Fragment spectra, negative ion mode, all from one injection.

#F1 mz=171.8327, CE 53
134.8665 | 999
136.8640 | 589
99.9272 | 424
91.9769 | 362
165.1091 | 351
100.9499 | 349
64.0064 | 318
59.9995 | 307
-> Reads as inorganic or metal-containing ion. RT = 1933 s

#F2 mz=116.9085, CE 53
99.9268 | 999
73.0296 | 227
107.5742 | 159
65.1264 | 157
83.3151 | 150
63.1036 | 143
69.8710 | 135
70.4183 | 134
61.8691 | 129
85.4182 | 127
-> Reads as inorganic or metal-containing ion. A better scan would help confirm this. The spectrum may be mixed. RT = 1969 s

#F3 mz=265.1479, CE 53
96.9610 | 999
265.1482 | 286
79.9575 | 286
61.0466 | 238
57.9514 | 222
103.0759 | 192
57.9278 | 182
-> Ion C12H25O4S-, likely [M-H]- of C12H26O4S; structure open. Likely class: Organic sulfuric acids and derivatives. RT = 1933 s.
Possible structures for C12H26O4S [M-H]- (probability): Dodecyl sulfate, CCCCCCCCCCCCOS(=O)(=O)O, p=30% | 10-methylundecyl hydrogen sulfate, CC(C)CCCCCCCCCOS(=O)(=O)O, p=4% | 7-methylundecyl hydrogen sulfate, CCCCC(C)CCCCCCOS(=O)(=O)O, p=4% | 5-methylundecyl hydrogen sulfate, CCCCCCC(C)CCCCOS(=O)(=O)O, p=3% | something else, p=59%
Peaks: 96.9610 = HO4S- | 103.0759 = C5H11O2- | 265.1482 = precursor

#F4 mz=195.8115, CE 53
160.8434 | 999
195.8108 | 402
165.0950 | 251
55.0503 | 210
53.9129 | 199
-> Reads as inorganic or metal-containing ion. RT = 1922 s

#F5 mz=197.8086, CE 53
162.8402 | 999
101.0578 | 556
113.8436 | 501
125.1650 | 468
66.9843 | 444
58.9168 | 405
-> Reads as inorganic or metal-containing ion. RT = 1969 s

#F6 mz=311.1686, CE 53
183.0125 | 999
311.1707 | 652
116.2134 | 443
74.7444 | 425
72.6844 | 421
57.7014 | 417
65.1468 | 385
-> Composition C17H27O3S-; not identified further. A better scan would help confirm this. Much of the strong signal is not assigned to this ion. RT = 1976 s

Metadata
Species: Rattus norvegicus
Instrument: Thermo Q Exactive Orbitrap
Material: serum
Time: 3 weeks treatment
Health: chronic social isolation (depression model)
Treatment: vehicle (saline)
This injection: chromatography: HILIC; SeQuant ZIC-HILIC (150 x 2.1mm,5um); group: Chronic social isolation
Title: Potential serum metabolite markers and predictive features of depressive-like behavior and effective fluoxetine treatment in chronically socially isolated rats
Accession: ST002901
